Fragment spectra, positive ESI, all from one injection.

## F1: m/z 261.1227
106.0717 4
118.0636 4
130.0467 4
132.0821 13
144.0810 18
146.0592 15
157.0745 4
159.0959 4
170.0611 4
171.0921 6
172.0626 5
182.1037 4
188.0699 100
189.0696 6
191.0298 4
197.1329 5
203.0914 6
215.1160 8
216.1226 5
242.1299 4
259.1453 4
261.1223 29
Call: [M+H]+ of C14H16N2O3; best candidate, uncertain: 3-(1H-indol-3-yl)-2-(2-oxopropylamino)propanoic acid, CC(=O)CNC(Cc1c[nH]c2ccccc12)C(=O)O. RT = 73 s.
Peak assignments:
- m/z 132.0821 C9H10N+ (loss of C5H7NO3)
- m/z 144.0810 C10H10N+ (loss of C4H7NO3)
- m/z 146.0592 C9H8NO+ (loss of C5H9NO2)
- m/z 170.0611 C11H8NO+ (loss of C3H9NO2)
- m/z 171.0921 C11H11N2+ (loss of C3H6O3)
- m/z 188.0699 C11H10NO2+ (loss of C3H7NO)
- m/z 261.1223 precursor
Candidates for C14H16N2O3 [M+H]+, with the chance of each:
- 3-(1H-indol-3-yl)-2-(2-oxopropylamino)propanoic acid, CC(=O)CNC(Cc1c[nH]c2ccccc12)C(=O)O: 0.60
- CC(C=O)NC(Cc1c[nH]c2ccccc12)C(=O)O: 0.09
- not listed: 0.31

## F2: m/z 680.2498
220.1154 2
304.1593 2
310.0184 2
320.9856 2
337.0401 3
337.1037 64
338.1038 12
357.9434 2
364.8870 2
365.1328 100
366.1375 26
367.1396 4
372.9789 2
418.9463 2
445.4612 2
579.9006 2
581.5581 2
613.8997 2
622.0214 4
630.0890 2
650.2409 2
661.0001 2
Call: Best ion formula, uncertain: C35H35N8O5S+. The selected precursor is its M+1 isotope peak. RT = 87 s

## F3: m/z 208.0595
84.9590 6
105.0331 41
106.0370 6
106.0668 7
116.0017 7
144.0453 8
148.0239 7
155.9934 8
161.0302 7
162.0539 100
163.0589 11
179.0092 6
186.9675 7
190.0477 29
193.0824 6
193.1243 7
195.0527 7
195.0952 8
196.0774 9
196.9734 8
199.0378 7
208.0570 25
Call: Best ion formula, uncertain: C10H10NO4+. RT = 90 s.
Peak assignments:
- m/z 105.0331 C7H5O+ (loss of C3H5NO3)
- m/z 144.0453 C9H6NO+ (loss of CH2O2 + H2O)
- m/z 162.0539 C9H8NO2+ (loss of CH2O2)

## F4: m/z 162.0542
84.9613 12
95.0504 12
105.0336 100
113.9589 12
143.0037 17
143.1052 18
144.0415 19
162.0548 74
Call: Ranked ion formulas (unconfirmed): C9H8NO2+ 0.86. Under C9H8NO2+: assigned ions: 105.0336 C7H5O+, 95.0504 C6H7O+. RT = 94 s

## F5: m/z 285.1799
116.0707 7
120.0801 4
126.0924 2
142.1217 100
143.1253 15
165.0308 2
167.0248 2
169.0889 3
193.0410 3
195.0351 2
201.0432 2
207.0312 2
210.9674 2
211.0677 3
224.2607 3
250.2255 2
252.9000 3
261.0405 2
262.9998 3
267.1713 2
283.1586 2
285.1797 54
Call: Likely formula C14H24N2O4 ([M+H]+, ion C14H25N2O4+). Likely class: Carboxylic acids and derivatives. This scan alone may not settle the call. RT = 96 s.
Peak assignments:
- m/z 116.0707 C5H10NO2+ (loss of C9H15NO2)
- m/z 142.1217 C8H16NO+ (loss of C6H9NO3)
- m/z 285.1797 precursor

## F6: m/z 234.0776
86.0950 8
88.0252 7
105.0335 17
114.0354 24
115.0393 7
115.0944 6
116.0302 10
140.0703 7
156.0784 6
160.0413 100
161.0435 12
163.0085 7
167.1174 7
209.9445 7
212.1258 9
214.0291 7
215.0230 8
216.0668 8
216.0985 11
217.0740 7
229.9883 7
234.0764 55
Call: Ion formula C9H16NO4S+; adduct and structure open. This scan alone may not settle the call. RT = 99 s

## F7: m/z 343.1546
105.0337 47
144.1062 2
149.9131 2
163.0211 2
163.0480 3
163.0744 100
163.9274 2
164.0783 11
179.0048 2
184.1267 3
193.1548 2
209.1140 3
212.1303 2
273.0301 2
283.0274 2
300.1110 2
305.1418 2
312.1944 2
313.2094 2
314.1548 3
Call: [M+H]+ of C20H22O5; probably Di(propylene glycol) dibenzoate, CC(COCC(C)OC(=O)c1ccccc1)OC(=O)c1ccccc1 or a near isomer. Likely class: Benzene and substituted derivatives. This scan alone may not settle the call. RT = 103 s.
Peak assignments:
- m/z 105.0337 C7H5O+
- m/z 163.0744 C10H11O2+ (loss of C10H12O3)
Candidates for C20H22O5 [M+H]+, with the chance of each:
- Di(propylene glycol) dibenzoate, CC(COCC(C)OC(=O)c1ccccc1)OC(=O)c1ccccc1: 0.35
- 2-(2-benzoyloxypropoxy)propyl benzoate, CC(COC(=O)c1ccccc1)OCC(C)OC(=O)c1ccccc1: 0.08
- 3-(3-benzoyloxypropoxy)propyl benzoate, O=C(OCCCOCCCOC(=O)c1ccccc1)c1ccccc1: 0.07
- 2-(1-benzoyloxypropan-2-yloxy)propyl benzoate, CC(COC(=O)c1ccccc1)OC(C)COC(=O)c1ccccc1: 0.06
- not listed: 0.44

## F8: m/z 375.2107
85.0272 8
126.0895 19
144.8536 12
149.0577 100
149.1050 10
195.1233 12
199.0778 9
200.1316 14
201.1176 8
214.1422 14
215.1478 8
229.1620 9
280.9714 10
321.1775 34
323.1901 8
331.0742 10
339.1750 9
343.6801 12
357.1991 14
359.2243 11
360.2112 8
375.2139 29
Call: Best ion formula, uncertain: C17H31N2O7+. This scan alone may not settle the call. Some main peaks are unassigned, so the spectrum may be mixed. RT = 106 s

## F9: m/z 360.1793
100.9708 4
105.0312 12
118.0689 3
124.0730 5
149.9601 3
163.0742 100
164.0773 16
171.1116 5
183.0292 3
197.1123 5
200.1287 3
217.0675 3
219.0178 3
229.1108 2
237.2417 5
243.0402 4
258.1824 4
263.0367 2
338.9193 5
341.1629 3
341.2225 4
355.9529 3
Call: Tentatively Di(propylene glycol) dibenzoate, CC(COCC(C)OC(=O)c1ccccc1)OC(=O)c1ccccc1 or a related isomer (C20H22O5, [M+NH4]+). This scan alone may not settle the call. RT = 108 s.
Peak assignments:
- m/z 163.0742 C10H11O2+ (loss of C10H15NO3)
Candidates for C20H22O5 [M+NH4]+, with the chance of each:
- Di(propylene glycol) dibenzoate, CC(COCC(C)OC(=O)c1ccccc1)OC(=O)c1ccccc1: 0.38
- 2-(2-benzoyloxypropoxy)propyl benzoate, CC(COC(=O)c1ccccc1)OCC(C)OC(=O)c1ccccc1: 0.08
- 2-(1-benzoyloxypropan-2-yloxy)propyl benzoate, CC(COC(=O)c1ccccc1)OC(C)COC(=O)c1ccccc1: 0.04
- 3-(3-benzoyloxypropoxy)propyl benzoate, O=C(OCCCOCCCOC(=O)c1ccccc1)c1ccccc1: 0.03
- not listed: 0.47

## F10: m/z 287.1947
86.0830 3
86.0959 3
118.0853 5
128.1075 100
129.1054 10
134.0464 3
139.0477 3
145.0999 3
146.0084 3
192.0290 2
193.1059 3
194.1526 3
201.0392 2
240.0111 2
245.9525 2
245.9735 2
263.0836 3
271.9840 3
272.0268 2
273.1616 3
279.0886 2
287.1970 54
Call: Best ion formula, uncertain: C14H27N2O4+. This scan alone may not settle the call. RT = 110 s.
Peak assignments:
- m/z 118.0853 C5H12NO2+ (loss of C9H15NO2)
- m/z 128.1075 C7H14NO+ (loss of C7H13NO3)
- m/z 287.1970 precursor

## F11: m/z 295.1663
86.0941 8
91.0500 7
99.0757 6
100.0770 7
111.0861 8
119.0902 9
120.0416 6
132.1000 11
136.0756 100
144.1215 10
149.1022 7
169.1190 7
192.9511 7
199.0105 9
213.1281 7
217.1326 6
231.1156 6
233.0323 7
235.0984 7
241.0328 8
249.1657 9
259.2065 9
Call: Tentatively H-Tyr-Ile-OH, CCC(C)C(NC(=O)C(N)Cc1ccc(O)cc1)C(=O)O or a related isomer (C15H22N2O4, [M+H]+). RT = 111 s.
Peak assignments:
- m/z 91.0500 C2H7N2O2+
- m/z 100.0770 C5H10NO+ (loss of C10H13NO3)
- m/z 136.0756 C8H10NO+ (loss of C7H13NO3)
- m/z 217.1326 C13H17N2O+ (loss of C2H6O3)
- m/z 235.0984 C13H15O4+ (loss of C2H8N2)

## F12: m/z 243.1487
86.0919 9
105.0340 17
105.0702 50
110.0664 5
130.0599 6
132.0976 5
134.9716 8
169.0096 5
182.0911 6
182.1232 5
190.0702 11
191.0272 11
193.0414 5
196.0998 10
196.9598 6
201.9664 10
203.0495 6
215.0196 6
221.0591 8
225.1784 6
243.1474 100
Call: Best ion formula, uncertain: C13H20N2NaO+. This ion alone may not settle the call. RT = 113 s

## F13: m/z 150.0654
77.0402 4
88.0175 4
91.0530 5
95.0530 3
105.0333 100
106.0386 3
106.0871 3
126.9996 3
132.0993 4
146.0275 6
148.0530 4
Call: Ranked ion formulas (unconfirmed): C7H8N3O+ 0.21. RT = 117 s

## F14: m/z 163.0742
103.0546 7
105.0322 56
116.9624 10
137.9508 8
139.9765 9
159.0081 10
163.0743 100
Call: Best ion formula, uncertain: C10H11O2+. This scan alone may not settle the call. RT = 123 s

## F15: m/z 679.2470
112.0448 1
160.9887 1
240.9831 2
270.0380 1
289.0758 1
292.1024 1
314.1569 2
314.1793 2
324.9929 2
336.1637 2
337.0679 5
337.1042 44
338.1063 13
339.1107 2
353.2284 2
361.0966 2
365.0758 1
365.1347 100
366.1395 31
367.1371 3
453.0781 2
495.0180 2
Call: Unknown. RT = 124 s

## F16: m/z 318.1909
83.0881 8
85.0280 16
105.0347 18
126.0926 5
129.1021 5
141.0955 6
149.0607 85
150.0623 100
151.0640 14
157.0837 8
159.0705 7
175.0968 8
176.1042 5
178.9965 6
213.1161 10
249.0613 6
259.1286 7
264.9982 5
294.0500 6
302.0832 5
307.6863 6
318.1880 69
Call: Small ions: 126.0926 C7H12NO+, 85.0280 C4H5O2+. RT = 126 s

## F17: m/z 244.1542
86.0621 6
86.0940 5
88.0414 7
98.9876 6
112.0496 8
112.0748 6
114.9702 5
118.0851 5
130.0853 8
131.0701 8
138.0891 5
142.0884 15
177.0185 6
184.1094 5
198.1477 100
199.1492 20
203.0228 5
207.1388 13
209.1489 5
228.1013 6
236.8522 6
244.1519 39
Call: Best ion formula, uncertain: C12H22NO4+. RT = 127 s.
Peak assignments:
- m/z 112.0748 C6H10NO+ (loss of C6H12O3)
- m/z 118.0851 C5H12NO2+ (loss of C7H10O2)
- m/z 130.0853 C6H12NO2+ (loss of C6H10O2)
- m/z 131.0701 C6H11O3+ (loss of C6H11NO)
- m/z 198.1477 C11H20NO2+ (loss of CH2O2)
- m/z 244.1519 precursor

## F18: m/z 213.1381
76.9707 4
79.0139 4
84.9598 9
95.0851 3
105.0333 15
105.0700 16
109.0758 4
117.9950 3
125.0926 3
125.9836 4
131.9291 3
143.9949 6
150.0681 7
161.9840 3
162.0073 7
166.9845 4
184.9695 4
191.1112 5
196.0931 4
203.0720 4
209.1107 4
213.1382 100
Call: Best ion formula, uncertain: C14H17N2+. This scan alone may not settle the call. RT = 128 s

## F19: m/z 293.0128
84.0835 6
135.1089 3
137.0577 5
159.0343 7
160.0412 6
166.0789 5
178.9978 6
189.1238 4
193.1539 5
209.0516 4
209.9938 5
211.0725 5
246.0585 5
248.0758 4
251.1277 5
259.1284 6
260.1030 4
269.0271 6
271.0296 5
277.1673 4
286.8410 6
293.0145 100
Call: Best ion formula, uncertain: C9H10N4NaO2S2+. This scan alone may not settle the call. RT = 132 s

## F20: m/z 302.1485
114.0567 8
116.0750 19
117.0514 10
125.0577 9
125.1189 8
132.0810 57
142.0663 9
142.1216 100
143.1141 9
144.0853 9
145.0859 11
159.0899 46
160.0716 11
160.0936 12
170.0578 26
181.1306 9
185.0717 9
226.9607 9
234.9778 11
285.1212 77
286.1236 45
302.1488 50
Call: Tentatively trp-pro, NC(Cc1c[nH]c2ccccc12)C(=O)N1CCCC1C(=O)O or a related isomer (C16H19N3O3, [M+H]+). Likely class: Carboxylic acids and derivatives. RT = 138 s.
Peak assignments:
- m/z 132.0810 C9H10N+ (loss of C7H10N2O3)
- m/z 142.0663 C10H8N+ (loss of C6H12N2O3)
- m/z 142.1216 C8H16NO+ (loss of C8H4N2O2)
- m/z 145.0859 C7H13O3+ (loss of C9H7N3)
- m/z 160.0716 C5H10N3O3+ (loss of C11H10)
- m/z 185.0717 C11H9N2O+ (loss of C5H11NO2)
- m/z 285.1212 C16H17N2O3+ (loss of NH3)
- m/z 302.1488 precursor
Candidates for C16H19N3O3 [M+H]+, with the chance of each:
- trp-pro, NC(Cc1c[nH]c2ccccc12)C(=O)N1CCCC1C(=O)O: 0.51
- not listed: 0.49

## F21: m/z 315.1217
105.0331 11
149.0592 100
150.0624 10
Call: Likely Diethylene glycol dibenzoate, O=C(OCCOCCOC(=O)c1ccccc1)c1ccccc1 (C18H18O5, [M+H]+). RT = 142 s.
Peak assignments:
- m/z 105.0331 C7H5O+ benzoyl
- m/z 149.0592 C9H9O2+ (loss of C9H10O3)
Candidates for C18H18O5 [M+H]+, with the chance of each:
- Diethylene glycol dibenzoate, O=C(OCCOCCOC(=O)c1ccccc1)c1ccccc1: 0.84
- not listed: 0.16

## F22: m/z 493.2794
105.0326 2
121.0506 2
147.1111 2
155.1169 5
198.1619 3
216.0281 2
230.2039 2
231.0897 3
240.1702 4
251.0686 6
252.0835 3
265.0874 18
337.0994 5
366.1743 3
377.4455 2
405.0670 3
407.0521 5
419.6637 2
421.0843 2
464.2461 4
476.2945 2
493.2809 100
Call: Likely formula C28H36N4O4 ([M+H]+, ion C28H37N4O4+). This scan alone may not settle the call. RT = 145 s.
Peak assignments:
- m/z 105.0326 C7H5O+
- m/z 155.1169 C8H15N2O+
- m/z 240.1702 C12H22N3O2+
- m/z 265.0874 C17H13O3+
- m/z 493.2809 precursor
Candidates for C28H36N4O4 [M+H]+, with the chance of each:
- O=C1C2c3cc(ccc3OC2c2ccc(O)cc2)C2CC(O)=NCCCN1CCCCNCCCN2: 0.30
- O=C1CC2NCCCNCCCCN(CCCN1)C(=O)C1c3c(cccc32)OC1c1ccc(O)cc1: 0.09
- O=C1CC2NCCCNCCCCN(CCCN1)C(=O)C=Cc1ccc(O)c(c1)Oc1ccc2cc1: 0.04
- not listed: 0.57

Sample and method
Source: Homo sapiens
Instrument: impact
Extract: ethanol-water (9:1)
Method: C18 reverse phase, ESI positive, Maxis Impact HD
Material: feces
Time: day 12
Clinical group: healthy
Project: Malawi Legume Study
Keywords: Stool, metabolomics
